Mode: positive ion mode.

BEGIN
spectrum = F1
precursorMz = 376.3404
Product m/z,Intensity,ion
95.0861,10,C7H11+
97.1027,8,C7H13+
109.1019,11,C8H13+
249.2547,9,C18H33+
267.2673,74,C18H35O+
268.2700,10,
285.2787,9,C18H37O2+
341.3051,100,C21H41O3+
342.3110,9,
359.3145,22,C21H43O4+
END
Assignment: Ion C21H46NO4+, likely [M+NH4]+ of C21H42O4; structure open. Likely class: Glycerolipids. Observed at 728 s.

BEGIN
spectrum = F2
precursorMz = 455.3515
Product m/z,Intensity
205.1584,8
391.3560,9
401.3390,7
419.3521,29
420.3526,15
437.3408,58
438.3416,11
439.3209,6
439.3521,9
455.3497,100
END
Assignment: The ion is C30H47O3+. This scan alone may not settle the call. Observed at 728 s.

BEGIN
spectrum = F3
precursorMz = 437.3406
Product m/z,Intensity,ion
95.0840,3,C7H11+
189.1645,3,
191.1792,7,
193.1579,2,C13H21O+
215.1802,3,C16H23+
219.1733,6,C15H23O+
401.3406,3,
419.3305,6,C30H43O+
421.3455,3,
437.3407,100,C30H45O2+ (precursor)
END
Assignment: Ion formula probably C30H45O2+. Observed at 730 s.

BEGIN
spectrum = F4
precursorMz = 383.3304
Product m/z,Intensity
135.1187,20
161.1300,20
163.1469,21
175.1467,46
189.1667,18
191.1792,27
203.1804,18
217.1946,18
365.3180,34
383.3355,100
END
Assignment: Neutral losses: H2O to 365.3180. Formula candidates: C27H43O+, score 0.85; C22H43N2O3+, score 0.09. Under C27H43O+: peaks explained: 365.3180 C27H41+, 217.1946 C16H25+, 175.1467 C13H19+. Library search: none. Observed at 731 s.

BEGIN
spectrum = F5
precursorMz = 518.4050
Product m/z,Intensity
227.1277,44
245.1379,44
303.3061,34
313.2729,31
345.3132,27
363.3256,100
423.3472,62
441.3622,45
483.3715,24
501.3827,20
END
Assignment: The ion is C28H56NO7+. This scan alone may not settle the call. Observed at 732 s.

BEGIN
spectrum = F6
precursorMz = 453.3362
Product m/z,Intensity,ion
109.0996,1,
137.1321,1,
149.1331,1,
407.3275,1,
417.3104,1,
419.3439,2,
435.3259,28,C30H43O2+
436.3283,7,
437.3412,5,
453.3355,100,C30H45O3+ (precursor)
END
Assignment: Ion formula probably C30H45O3+. Observed at 733 s.

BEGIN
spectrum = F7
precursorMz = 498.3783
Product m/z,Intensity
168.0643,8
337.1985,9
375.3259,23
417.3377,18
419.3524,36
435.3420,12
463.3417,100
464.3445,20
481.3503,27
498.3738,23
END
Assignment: Neutral losses: NH3 to 481.3503, H2O + NH3 to 463.3417. Formula: undetermined. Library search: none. Observed at 733 s.

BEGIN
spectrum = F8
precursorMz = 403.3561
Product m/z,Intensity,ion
95.0850,10,C7H11+
109.1019,16,C8H13+
149.1324,8,
163.1467,12,
181.1579,11,C12H21O+
205.1938,31,C15H25+
219.2092,8,C16H27+
385.3451,35,C27H45O+
386.3486,11,
403.3558,100,C27H47O2+ (precursor)
END
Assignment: Ion C27H47O2+, likely [M+H]+ of C27H46O2; structure open. Observed at 744 s.

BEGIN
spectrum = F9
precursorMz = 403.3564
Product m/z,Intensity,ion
95.0850,11,C7H11+
109.1005,10,C8H13+
111.0802,8,C7H11O+
163.1474,7,
181.1577,9,C12H21O+
205.1947,41,C15H25+
219.2104,7,C16H27+
385.3442,36,C27H45O+
386.3493,7,
403.3559,100,C27H47O2+ (precursor)
END
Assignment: Ion C27H47O2+, likely [M+H]+ of C27H46O2; structure open. Observed at 747 s.

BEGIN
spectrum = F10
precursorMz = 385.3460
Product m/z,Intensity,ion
95.0849,8,C7H11+
109.1020,7,C8H13+
111.0805,11,C7H11O+
123.1172,6,
149.1326,6,
163.1494,5,
165.1269,6,C11H17O+
179.1410,8,C12H19O+
205.1945,26,C15H25+
385.3460,100,C27H45O+ (precursor)
END
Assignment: Ion C27H45O+, likely [M+H]+ of C27H44O; structure open. Observed at 750 s.

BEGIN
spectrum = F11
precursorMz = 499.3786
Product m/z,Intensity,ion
189.1622,54,
207.1737,47,C14H23O+
233.1879,55,C16H25O+
293.2089,40,C18H29O3+
439.3527,49,C30H47O2+
441.3694,45,C30H49O2+
463.3722,78,
464.3777,75,
481.3542,36,
499.3787,100,C32H51O4+ (precursor)
END
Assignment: Ion formula probably C32H51O4+. Observed at 753 s.

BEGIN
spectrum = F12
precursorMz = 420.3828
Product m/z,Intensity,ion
111.0805,3,
181.1578,2,
185.1509,2,
205.1940,11,C15H25+
385.3452,17,C27H45O+
386.3485,4,
402.3400,3,
403.3555,100,C27H47O2+
404.3574,20,
END
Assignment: Ion C27H50NO2+, likely [M+NH4]+ of C27H46O2; structure open. Observed at 756 s.

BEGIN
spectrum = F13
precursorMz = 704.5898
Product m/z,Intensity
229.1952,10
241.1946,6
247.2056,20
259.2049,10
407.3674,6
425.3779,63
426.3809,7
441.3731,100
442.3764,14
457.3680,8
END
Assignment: Formula candidates: C47H78NO3+, score 0.08. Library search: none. Observed at 762 s.

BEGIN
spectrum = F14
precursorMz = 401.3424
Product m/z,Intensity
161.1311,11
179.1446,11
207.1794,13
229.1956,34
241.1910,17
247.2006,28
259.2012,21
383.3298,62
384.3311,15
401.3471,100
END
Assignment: Neutral losses: H2O to 383.3298. Formula: undetermined. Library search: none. Observed at 766 s.

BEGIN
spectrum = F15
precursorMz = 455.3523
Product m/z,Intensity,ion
177.1632,11,
243.1737,22,C17H23O+
333.2578,7,
419.3287,11,C30H43O+
420.3327,9,
421.3459,17,
437.3401,100,C30H45O2+
438.3418,37,
439.3532,55,
455.3514,78,C30H47O3+ (precursor)
END
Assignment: Ion C30H47O3+, likely [M+H]+ of C30H46O3; structure open. Observed at 768 s.

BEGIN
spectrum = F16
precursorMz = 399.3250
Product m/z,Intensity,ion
95.0859,2,C7H11+
109.1016,2,C8H13+
151.1110,2,C10H15O+
163.1476,1,
179.1067,2,C11H15O2+
181.1220,11,C11H17O2+
191.1809,2,
205.1957,1,C15H25+
381.3148,2,C27H41O+
399.3254,100,C27H43O2+ (precursor)
END
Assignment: Ion formula probably C27H43O2+. Observed at 771 s.

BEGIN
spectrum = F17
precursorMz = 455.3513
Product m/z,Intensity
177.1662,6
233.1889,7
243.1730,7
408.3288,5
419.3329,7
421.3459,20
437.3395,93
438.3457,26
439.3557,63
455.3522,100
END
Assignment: The ion is C30H47O3+. Observed at 772 s.

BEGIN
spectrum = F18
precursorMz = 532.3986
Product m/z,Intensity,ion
191.1805,34,
205.1974,32,
275.2311,26,
409.3498,47,C29H45O+
427.3536,60,C29H47O2+
437.3408,44,C30H45O2+
455.3492,99,C30H47O3+
497.3664,67,C32H49O4+
515.3707,100,C32H51O5+
532.4036,44,C32H54NO5+ (precursor)
END
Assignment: Ion formula probably C32H54NO5+. Observed at 772 s.

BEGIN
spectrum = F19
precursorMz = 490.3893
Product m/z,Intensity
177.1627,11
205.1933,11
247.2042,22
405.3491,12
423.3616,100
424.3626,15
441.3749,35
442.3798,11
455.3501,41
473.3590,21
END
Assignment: Ion formula probably C30H52NO4+. Observed at 777 s.

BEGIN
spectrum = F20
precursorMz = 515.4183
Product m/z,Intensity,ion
323.3319,24,C22H43O+
437.3439,70,C30H45O2+
438.3485,36,
439.3558,31,C30H47O2+
455.3479,46,C30H47O3+
481.3700,25,
497.3625,100,
498.3689,69,
499.3752,56,
515.4182,75,C32H55N2O3+ (precursor)
END
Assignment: Ion formula probably C32H55N2O3+. Another ion of the same compound would help confirm this. Observed at 778 s.

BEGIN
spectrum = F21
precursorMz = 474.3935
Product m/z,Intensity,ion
183.1011,13,C10H15O3+
191.1794,9,
205.1953,19,C15H25+
423.3610,9,
439.3560,53,C30H47O2+
440.3583,12,
456.3546,13,
457.3658,100,C30H49O3+
458.3710,22,
474.3933,93,C30H52NO3+ (precursor)
END
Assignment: Ion formula probably C30H52NO3+. This scan alone may not settle the call. Observed at 780 s.

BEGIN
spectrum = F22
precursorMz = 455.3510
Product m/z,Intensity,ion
121.1011,5,
177.1638,5,
191.1793,4,
205.1945,4,C15H25+
419.3296,5,C30H43O+
421.3437,12,
437.3403,60,C30H45O2+
438.3438,13,
439.3566,29,
455.3515,100,C30H47O3+ (precursor)
END
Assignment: Ion C30H47O3+, likely [M+H]+ of C30H46O3; structure open. Observed at 781 s.

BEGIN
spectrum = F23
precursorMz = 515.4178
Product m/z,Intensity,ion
421.3455,40,
437.3439,43,C30H45O2+
439.3496,58,
455.3539,40,C30H47O3+
479.3718,21,
481.3647,38,
497.3615,82,
498.3610,31,
499.3793,100,
515.4195,51,C32H55N2O3+ (precursor)
END
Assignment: Ion formula probably C32H55N2O3+. Another ion of the same compound would help confirm this. Observed at 782 s.

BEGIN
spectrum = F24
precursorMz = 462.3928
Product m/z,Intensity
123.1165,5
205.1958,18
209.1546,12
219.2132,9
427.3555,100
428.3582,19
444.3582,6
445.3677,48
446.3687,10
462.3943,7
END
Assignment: Neutral losses: NH3 to 445.3677, H2O + NH3 to 427.3555. Formula candidates: C24H52N3O5+, score 0.29; C27H53NNaO3+, score 0.09. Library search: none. Observed at 784 s.

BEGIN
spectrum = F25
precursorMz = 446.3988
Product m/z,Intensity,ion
191.1784,21,
203.1810,13,
205.1948,19,C15H25+
369.3158,27,C26H41O+
411.3614,100,C29H47O+
412.3659,15,
427.3541,33,
428.3601,34,
429.3385,18,
429.3690,24,C29H49O2+
END
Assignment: Ion formula probably C29H52NO2+. Observed at 784 s.

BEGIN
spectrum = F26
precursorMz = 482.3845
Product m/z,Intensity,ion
177.0897,12,C11H13O2+
373.3076,14,C25H41O2+
377.2626,4,
419.3542,5,C27H47O3+
423.3584,10,
429.3372,14,C28H45O3+
447.3453,100,C28H47O4+
448.3477,19,
465.3598,13,C28H49O5+
482.3791,26,C28H52NO5+ (precursor)
END
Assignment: Ion C28H52NO5+, likely [M+NH4]+ of C28H48O5; structure open. Observed at 788 s.

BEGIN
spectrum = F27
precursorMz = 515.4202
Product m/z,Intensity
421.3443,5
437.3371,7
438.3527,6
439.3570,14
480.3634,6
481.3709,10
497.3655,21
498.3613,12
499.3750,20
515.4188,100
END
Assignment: Ion formula probably C32H55N2O3+. Another ion of the same compound would help confirm this. Observed at 790 s.

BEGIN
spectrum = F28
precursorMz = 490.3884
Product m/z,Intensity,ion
95.0863,29,C7H11+
125.0597,50,C7H9O2+
125.0955,33,C8H13O+
205.1946,83,C15H25+
275.2356,47,C19H31O+
383.3281,39,C27H43O+
439.3565,100,
455.3508,84,C30H47O3+
473.3616,66,C30H49O4+
490.3878,77,C30H52NO4+ (precursor)
END
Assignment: Ion formula probably C30H52NO4+. Observed at 792 s.

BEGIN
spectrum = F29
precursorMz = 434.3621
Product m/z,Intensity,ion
85.0653,30,C5H9O+
109.0987,3,
195.1348,2,
205.1933,5,C15H25+
399.3277,4,
416.3256,2,
417.3346,100,C27H45O3+
418.3392,26,
434.3610,43,C27H48NO3+ (precursor)
END
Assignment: Ion formula probably C27H48NO3+. Observed at 792 s.

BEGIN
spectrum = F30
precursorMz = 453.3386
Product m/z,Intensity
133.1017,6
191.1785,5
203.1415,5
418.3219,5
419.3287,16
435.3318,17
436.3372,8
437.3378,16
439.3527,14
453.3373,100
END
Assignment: Ion formula probably C30H45O3+. Observed at 793 s.

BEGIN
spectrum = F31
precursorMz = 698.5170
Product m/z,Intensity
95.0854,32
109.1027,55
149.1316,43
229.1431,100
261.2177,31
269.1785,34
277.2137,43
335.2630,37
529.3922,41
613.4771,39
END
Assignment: Fragments with one fitting formula: 109.1027 C8H13+. Formula: undetermined. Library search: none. Observed at 798 s.

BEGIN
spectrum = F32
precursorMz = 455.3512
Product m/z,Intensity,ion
109.1029,12,C8H13+
121.1012,9,
177.1627,9,
217.1964,9,C16H25+
419.3311,12,C30H43O+
421.3428,25,
437.3410,44,C30H45O2+
438.3419,23,
439.3549,39,
455.3497,100,C30H47O3+ (precursor)
END
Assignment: Ion C30H47O3+, likely [M+H]+ of C30H46O3; structure open. Observed at 800 s.

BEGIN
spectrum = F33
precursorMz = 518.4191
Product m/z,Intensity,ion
121.0997,6,
165.1278,12,C11H17O+
305.2451,100,C20H33O2+
306.2518,11,
423.3596,59,C30H47O+
424.3653,13,
441.3684,14,C30H49O2+
483.3807,23,C32H51O3+
501.3896,22,C32H53O4+
518.4161,37,C32H56NO4+ (precursor)
END
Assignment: Ion C32H56NO4+, likely [M+NH4]+ of C32H52O4; structure open. This scan alone may not settle the call. Observed at 802 s.

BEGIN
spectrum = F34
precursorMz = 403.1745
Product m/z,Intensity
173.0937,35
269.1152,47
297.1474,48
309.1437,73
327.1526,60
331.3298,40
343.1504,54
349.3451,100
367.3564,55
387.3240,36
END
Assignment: Ion formula probably C22H27O7+. Much of the strong signal is not assigned to this ion. Observed at 802 s.

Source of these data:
Source: Euphorbia fiherenensis
Instrument: Maxis II q-TOF
Preparation in this study: Plant extracts analysed on a Maxis II q-TOF with MS2 acquisition; solvent blanks and pooled QC injections interspersed.
Data set: Various plant parts
